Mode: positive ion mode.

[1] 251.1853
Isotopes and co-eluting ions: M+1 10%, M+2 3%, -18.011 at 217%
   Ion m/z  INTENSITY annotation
   57.0337        177 C3H5O+ (C9H22O4 lost)
   57.0353         55
   59.0495       1000 C3H7O+ (C9H20O4 lost)
   94.9300         57
  100.9210         50
  112.8960         42
  122.0423         49
  151.9366         43
  166.0773         48
  176.8759         71
  188.8738         46
ID: Ion C12H27O5+, likely [M+H]+ of C12H26O5; structure open. Likely class: Organooxygen compounds. A better scan would help confirm this. Observed at 9.0 min. CE 35.
Possible structures for C12H26O5 [M+H]+ (probability): Tetrapropylene glycol, CC(O)COC(C)COC(C)COC(C)CO 0.48 | CC(O)COCC(C)OC(C)COCC(C)O 0.06 | 1-[2-[2-(2-hydroxypropoxy)propoxy]propoxy]propan-2-ol, CC(O)COCC(C)OCC(C)OCC(C)O 0.05 | 3-[3-[3-(3-hydroxypropoxy)propoxy]propoxy]propan-1-ol, OCCCOCCCOCCCOCCCO 0.03 | other 0.38

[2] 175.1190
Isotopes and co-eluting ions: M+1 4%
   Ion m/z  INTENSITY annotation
   50.9413         48
   60.0560        301
   70.0656       1000 C4H8N+ (C2H7N3O2 lost)
   95.0291         50
  100.0760        150 C5H10NO+ (CH5N3O lost)
  116.0709        147 C5H10NO2+ (CH5N3 lost)
  158.0929         59 C6H12N3O2+ (NH3 lost)
  175.1193        164 C6H15N4O2+ (precursor)
ID: [M+H]+ of C6H14N4O2; best candidate, uncertain: Arginine, NC(N)=NCCCC(N)C(=O)O. Likely class: Carboxylic acids and derivatives. Observed at 9.0 min. CE 35.
Possible structures for C6H14N4O2 [M+H]+ (probability): Arginine, NC(N)=NCCCC(N)C(=O)O 0.66 | other 0.34

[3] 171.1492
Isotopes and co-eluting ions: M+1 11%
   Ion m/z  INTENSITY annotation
   54.9602        260
   55.0545        429 C4H7+ (C5H12N2O lost)
   59.0304        209
   72.0446       1000 C3H6NO+ (C6H13N lost)
   83.0861        285 C6H11+ (C3H8N2O lost)
   89.0713        498 C3H9N2O+ (C6H10 lost)
   94.9301        223
  112.8960        458
  171.1498        722 C9H19N2O+ (precursor)
ID: [M+H]+ of C9H18N2O; best candidate, uncertain: 3-Cyclohexyl-1,1-dimethylurea, CN(C)C(=O)NC1CCCCC1. Observed at 9.0 min. CE 35.
Possible structures for C9H18N2O [M+H]+ (probability): 3-Cyclohexyl-1,1-dimethylurea, CN(C)C(=O)NC1CCCCC1 0.60 | N,N,4,4,6-pentamethyl-5,6-dihydro-1,3-oxazin-2-amine, CC1CC(C)(C)N=C(N(C)C)O1 0.05 | other 0.35

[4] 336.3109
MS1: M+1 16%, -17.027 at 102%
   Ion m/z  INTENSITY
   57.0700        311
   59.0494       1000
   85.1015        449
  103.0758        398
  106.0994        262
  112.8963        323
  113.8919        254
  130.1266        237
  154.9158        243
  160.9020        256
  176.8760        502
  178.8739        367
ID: Ion formula probably C18H42NO4+. A better scan would help confirm this. Some main peaks are unassigned, so the spectrum may be mixed. Observed at 9.0 min. CE 35.

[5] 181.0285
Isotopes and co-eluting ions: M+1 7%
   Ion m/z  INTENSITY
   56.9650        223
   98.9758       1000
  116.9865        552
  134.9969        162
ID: Likely inorganic or metal-containing ion. Observed at 9.0 min. CE 35.

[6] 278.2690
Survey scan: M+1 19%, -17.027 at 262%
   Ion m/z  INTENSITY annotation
   57.0703        379    C4H9+
   59.0495       1000   C3H7O+
   71.0859        316   C5H11+
   83.0860         39
   85.1017        261 C6H13+ (C9H23NO3 lost)
   99.1173         22
  103.0759        789 C5H11O2+ (C10H25NO lost)
  121.0865        166 C5H13O3+ (C10H23N lost)
  149.0239         86
  201.0471         27
  219.0580         34
ID: Tentatively 1-[2-(2-methoxyethoxy)ethoxy]decane, CCCCCCCCCCOCCOCCOC or a related isomer (C15H32O3, [M+NH4]+). Likely class: Organooxygen compounds. Observed at 9.0 min. CE 35.
Possible structures for C15H32O3 [M+NH4]+ (probability): 1-[2-(2-methoxyethoxy)ethoxy]decane, CCCCCCCCCCOCCOCCOC 0.52 | 2-(1-decoxypropan-2-yloxy)ethanol, CCCCCCCCCCOCC(C)OCCO 0.04 | other 0.44

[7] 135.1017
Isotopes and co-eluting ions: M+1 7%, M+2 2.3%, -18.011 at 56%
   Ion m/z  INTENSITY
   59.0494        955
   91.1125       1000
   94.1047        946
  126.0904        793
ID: Ion C6H15O3+, likely [M+H]+ of C6H14O3; structure open. Observed at 9.0 min. CE 35.

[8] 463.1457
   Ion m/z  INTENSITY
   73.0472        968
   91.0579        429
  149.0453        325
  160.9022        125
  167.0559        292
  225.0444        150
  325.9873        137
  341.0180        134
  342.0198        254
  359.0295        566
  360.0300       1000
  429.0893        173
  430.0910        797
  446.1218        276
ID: Likely siloxane background ion. Observed at 9.0 min. CE 35.

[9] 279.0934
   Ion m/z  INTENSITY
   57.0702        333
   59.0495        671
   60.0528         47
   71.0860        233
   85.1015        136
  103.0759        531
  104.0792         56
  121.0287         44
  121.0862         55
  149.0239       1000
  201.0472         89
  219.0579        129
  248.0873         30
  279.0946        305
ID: Ion formula probably C18H16OP+. The spectrum may be mixed. Observed at 9.0 min. CE 35.

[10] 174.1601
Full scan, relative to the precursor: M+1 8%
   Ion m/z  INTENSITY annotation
   52.0095         58
   55.9791         62
   58.0654        150 C3H8N+ (C5H12N2O lost)
   67.0009         59
   72.0447         68 C3H6NO+ (C5H14N2 lost)
  100.0762       1000 C5H10NO+ (C3H10N2 lost)
  122.1379         61
  157.1339        127 C8H17N2O+ (NH3 lost)
  174.1605        262 C8H20N3O+ (precursor)
ID: [M+H]+ of C8H19N3O; best candidate, uncertain: N-[3-(3-aminopropylamino)propyl]acetamide, CC(=O)NCCCNCCCN. Likely class: Carboxylic acids and derivatives. Observed at 9.0 min. CE 35.
Possible structures for C8H19N3O [M+H]+ (probability): N-[3-(3-aminopropylamino)propyl]acetamide, CC(=O)NCCCNCCCN 0.51 | other 0.49

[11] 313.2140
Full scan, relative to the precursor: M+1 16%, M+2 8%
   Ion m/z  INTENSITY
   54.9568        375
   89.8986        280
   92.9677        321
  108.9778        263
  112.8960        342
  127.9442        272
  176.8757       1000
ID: Composition C16H34KO3+; not identified further. Another ion of the same compound would help confirm this. Some main peaks are unassigned, so the spectrum may be mixed. Observed at 9.0 min. CE 35.

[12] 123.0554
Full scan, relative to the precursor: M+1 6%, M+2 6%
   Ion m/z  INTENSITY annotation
   54.9359        170
   80.0499        930 C5H6N+ (HNCO lost)
   96.0449        256 C5H6NO+ (HCN lost)
  103.0289        174
  108.9853        180
  123.0559       1000 C6H7N2O+ (precursor)
ID: Tentatively Isonicotinamide, NC(=O)c1ccncc1 or a related isomer (C6H6N2O, [M+H]+). Observed at 9.0 min. CE 35.
Possible structures for C6H6N2O [M+H]+ (probability): Nicotinamide, NC(=O)c1cccnc1 0.30 | Isonicotinamide, NC(=O)c1ccncc1 0.30 | other 0.40

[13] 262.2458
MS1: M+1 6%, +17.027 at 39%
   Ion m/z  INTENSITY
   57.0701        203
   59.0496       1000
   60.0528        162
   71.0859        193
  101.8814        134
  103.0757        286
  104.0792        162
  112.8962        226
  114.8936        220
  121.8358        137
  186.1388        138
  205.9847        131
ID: Ion C15H33O3+, likely [M+H]+ of C15H32O3; structure open. Likely class: Organooxygen compounds. The selected precursor is its M+1 isotope peak. Observed at 9.0 min. CE 35.

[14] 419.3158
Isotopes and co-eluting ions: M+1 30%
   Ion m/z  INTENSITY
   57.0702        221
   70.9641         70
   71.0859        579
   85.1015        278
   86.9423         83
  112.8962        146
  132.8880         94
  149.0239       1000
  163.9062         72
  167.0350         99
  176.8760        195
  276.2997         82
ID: Tentative formulas, best first: C26H43O4+, score 0.80. Under C26H43O4+: fragments: 167.0350 C8H7O4+, 149.0239 C8H5O3+, 85.1015 C6H13+, 71.0859 C5H11+, 57.0702 C4H9+. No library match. Observed at 9.0 min. CE 35.

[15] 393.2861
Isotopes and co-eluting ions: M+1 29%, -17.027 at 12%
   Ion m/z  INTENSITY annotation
   57.0702         69    C4H9+
   85.9263         42
  105.0925         44 C5H13O2+
  112.8958         78
  120.0035         51
  176.8757         84
  292.2028         49 C16H26N3O2+ (C5H11NO lost)
  302.1877         71
  376.2609       1000 C21H34N3O3+ (NH3 lost)
  380.3854         41
  389.2158         39
ID: Tentatively CC(C)(C)C(=O)Nc1cc(NC(=O)C(C)(C)C)cc(NC(=O)C(C)(C)C)c1 or a related isomer (C21H33N3O3, [M+NH4]+). Likely class: Benzene and substituted derivatives. Observed at 9.1 min. CE 35.
Possible structures for C21H33N3O3 [M+NH4]+ (probability): CC(C)(C)C(=O)Nc1cc(NC(=O)C(C)(C)C)cc(NC(=O)C(C)(C)C)c1 0.42 | other 0.58

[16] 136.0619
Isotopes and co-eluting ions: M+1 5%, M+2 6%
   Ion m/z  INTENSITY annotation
   70.8917         93
  119.0357        347 C5H3N4+ (NH3 lost)
  136.0624       1000 C5H6N5+ (precursor)
ID: Composition C5H6N5+; not identified further. A better scan would help confirm this. Observed at 9.1 min. CE 35.

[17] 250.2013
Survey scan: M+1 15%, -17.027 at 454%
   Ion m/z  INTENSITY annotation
   57.0339       1000 C3H5O+ (C9H23NO3 lost)
   59.0496        400 C3H7O+ (C9H21NO3 lost)
   94.9299        108
   99.0809        104 C6H11O+ (C6H17NO3 lost)
  115.0758         81 C6H11O2+ (C6H17NO2 lost)
  173.9517         77
  176.8761        201
  215.0803         76
  223.8022         92
ID: Ion formula probably C12H28NO4+. Observed at 9.1 min. CE 35.
Possible structures for C12H24O4 [M+NH4]+ (probability): C=CCOCC(C)OCC(C)OCC(C)O 0.31 | 2-[2-(2-prop-2-enoxypropoxy)propoxy]propan-1-ol, C=CCOC(C)COC(C)COC(C)CO 0.05 | other 0.64

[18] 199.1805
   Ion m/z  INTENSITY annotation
   56.9766        162
   69.0702        204 C5H9+ (C6H14N2O lost)
   74.0968       1000 C4H12N+ (C7H11NO lost)
   98.9757        589
  100.0762        188 C5H10NO+ (C6H13N lost)
  116.9865        235
ID: Ion C11H23N2O+, likely [M+H]+ of C11H22N2O; structure open. The spectrum may be mixed. Observed at 9.1 min. CE 35.
Possible structures for C11H22N2O [M+H]+ (probability): 3-cyclohexyl-1,1-diethylurea, CCN(CC)C(=O)NC1CCCCC1 0.30 | other 0.70

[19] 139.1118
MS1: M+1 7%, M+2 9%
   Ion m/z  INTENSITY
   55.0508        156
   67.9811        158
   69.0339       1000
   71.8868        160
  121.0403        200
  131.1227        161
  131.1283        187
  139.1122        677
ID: Composition C9H15O+; not identified further. A better scan would help confirm this. Observed at 9.1 min. CE 35.

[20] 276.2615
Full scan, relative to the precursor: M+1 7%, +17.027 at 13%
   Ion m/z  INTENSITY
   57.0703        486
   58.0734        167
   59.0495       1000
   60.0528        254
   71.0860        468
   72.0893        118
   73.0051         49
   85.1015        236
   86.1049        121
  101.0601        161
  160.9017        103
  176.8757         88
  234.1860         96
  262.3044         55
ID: Ion C16H35O3+, likely [M+H]+ of C16H34O3; structure open. The selected precursor is its M+1 isotope peak. Observed at 9.1 min. CE 35.

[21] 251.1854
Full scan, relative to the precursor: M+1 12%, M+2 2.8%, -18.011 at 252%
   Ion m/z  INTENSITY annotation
   57.0337        167 C3H5O+ (C9H22O4 lost)
   59.0495       1000 C3H7O+ (C9H20O4 lost)
   63.0076         51 CH3O3+ (C11H24O2 lost)
   80.0360         47
   90.8809         53
   94.9303         58
  117.0913         63 C6H13O2+ (C6H14O3 lost)
  137.1609         53
  176.8761        110
  196.2158         58
  215.0138         54
ID: [M+H]+ of C12H26O5; best candidate, uncertain: Tetrapropylene glycol, CC(O)COC(C)COC(C)COC(C)CO. Likely class: Organooxygen compounds. Observed at 9.1 min. CE 35.
Possible structures for C12H26O5 [M+H]+ (probability): Tetrapropylene glycol, CC(O)COC(C)COC(C)COC(C)CO 0.52 | CC(O)COC(C)COCC(C)OCC(C)O 0.06 | 1-[2-[2-(2-hydroxypropoxy)propoxy]propoxy]propan-2-ol, CC(O)COCC(C)OCC(C)OCC(C)O 0.05 | CC(O)COCC(C)OC(C)COCC(C)O 0.05 | 3-[3-[3-(3-hydroxypropoxy)propoxy]propoxy]propan-1-ol, OCCCOCCCOCCCOCCCO 0.05 | other 0.27

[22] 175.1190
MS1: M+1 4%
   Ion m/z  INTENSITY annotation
   60.0560        187
   70.0656       1000 C4H8N+ (C2H7N3O2 lost)
  100.0761        221 C5H10NO+ (CH5N3O lost)
  105.1082         93
  114.8934         81
  116.0710        135 C5H10NO2+ (CH5N3 lost)
  130.0981        105 C5H12N3O+ (CH3NO lost)
  175.1197        271 C6H15N4O2+ (precursor)
ID: [M+H]+ of C6H14N4O2; best candidate, uncertain: Arginine, NC(N)=NCCCC(N)C(=O)O. Likely class: Carboxylic acids and derivatives. Observed at 9.1 min. CE 35.
Possible structures for C6H14N4O2 [M+H]+ (probability): Arginine, NC(N)=NCCCC(N)C(=O)O 0.66 | other 0.34

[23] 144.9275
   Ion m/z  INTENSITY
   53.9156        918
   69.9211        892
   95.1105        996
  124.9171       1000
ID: Likely inorganic or metal-containing ion. Observed at 9.1 min. CE 35.

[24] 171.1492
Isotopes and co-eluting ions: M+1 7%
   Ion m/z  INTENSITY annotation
   55.0545        421 C4H7+ (C5H12N2O lost)
   72.0448       1000 C3H6NO+ (C6H13N lost)
   83.0858        199 C6H11+ (C3H8N2O lost)
   89.0714        348 C3H9N2O+ (C6H10 lost)
  112.8959        358
  159.8102        221
  171.1496        566 C9H19N2O+ (precursor)
ID: [M+H]+ of C9H18N2O; best candidate, uncertain: 3-Cyclohexyl-1,1-dimethylurea, CN(C)C(=O)NC1CCCCC1. Observed at 9.1 min. CE 35.
Possible structures for C9H18N2O [M+H]+ (probability): 3-Cyclohexyl-1,1-dimethylurea, CN(C)C(=O)NC1CCCCC1 0.59 | N,N,4,4,6-pentamethyl-5,6-dihydro-1,3-oxazin-2-amine, CC1CC(C)(C)N=C(N(C)C)O1 0.05 | other 0.36

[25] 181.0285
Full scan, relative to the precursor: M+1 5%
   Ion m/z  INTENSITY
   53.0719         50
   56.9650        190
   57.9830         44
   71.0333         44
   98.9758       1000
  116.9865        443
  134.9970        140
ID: Likely inorganic or metal-containing ion. Observed at 9.1 min. CE 35.

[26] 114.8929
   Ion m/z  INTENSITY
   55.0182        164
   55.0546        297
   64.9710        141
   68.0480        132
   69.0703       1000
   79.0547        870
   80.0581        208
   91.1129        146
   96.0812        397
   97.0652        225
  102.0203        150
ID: No formula scored well. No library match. The spectrum may be mixed. Observed at 9.1 min. CE 35.

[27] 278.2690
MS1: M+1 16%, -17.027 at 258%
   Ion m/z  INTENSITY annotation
   57.0703        393    C4H9+
   59.0495       1000   C3H7O+
   71.0860        347   C5H11+
   85.1017        286 C6H13+ (C9H23NO3 lost)
  103.0759        720 C5H11O2+ (C10H25NO lost)
  121.0864        177 C5H13O3+ (C10H23N lost)
  149.0242         97
  159.0608         21
  201.0471         30
  202.1159         21
  219.0574         46
ID: Tentatively 1-[2-(2-methoxyethoxy)ethoxy]decane, CCCCCCCCCCOCCOCCOC or a related isomer (C15H32O3, [M+NH4]+). Likely class: Organooxygen compounds. Observed at 9.1 min. CE 35.
Possible structures for C15H32O3 [M+NH4]+ (probability): 1-[2-(2-methoxyethoxy)ethoxy]decane, CCCCCCCCCCOCCOCCOC 0.52 | 2-(1-decoxypropan-2-yloxy)ethanol, CCCCCCCCCCOCC(C)OCCO 0.04 | other 0.44

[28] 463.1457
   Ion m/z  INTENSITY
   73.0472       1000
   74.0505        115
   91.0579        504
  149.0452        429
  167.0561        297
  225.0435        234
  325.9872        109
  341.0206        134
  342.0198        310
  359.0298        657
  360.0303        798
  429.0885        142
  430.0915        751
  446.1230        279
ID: Likely siloxane background ion. Observed at 9.1 min. CE 35.

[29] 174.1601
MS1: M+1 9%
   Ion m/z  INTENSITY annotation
   57.0432         55
   58.0655         61 C3H8N+ (C5H12N2O lost)
   72.0447         66 C3H6NO+ (C5H14N2 lost)
   94.9749         63
   99.9336         56
  100.0762       1000 C5H10NO+ (C3H10N2 lost)
  157.1337         85 C8H17N2O+ (NH3 lost)
  174.1606        228 C8H20N3O+ (precursor)
ID: [M+H]+ of C8H19N3O; best candidate, uncertain: N-[3-(3-aminopropylamino)propyl]acetamide, CC(=O)NCCCNCCCN. Likely class: Carboxylic acids and derivatives. Observed at 9.1 min. CE 35.
Possible structures for C8H19N3O [M+H]+ (probability): N-[3-(3-aminopropylamino)propyl]acetamide, CC(=O)NCCCNCCCN 0.51 | other 0.49

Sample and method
Sample origin: Vibrio cholerae
Instrument: Thermo Fusion Orbitrap
Method: hilic pos
Strain: N16961 background
Material: bacterial cells
Sample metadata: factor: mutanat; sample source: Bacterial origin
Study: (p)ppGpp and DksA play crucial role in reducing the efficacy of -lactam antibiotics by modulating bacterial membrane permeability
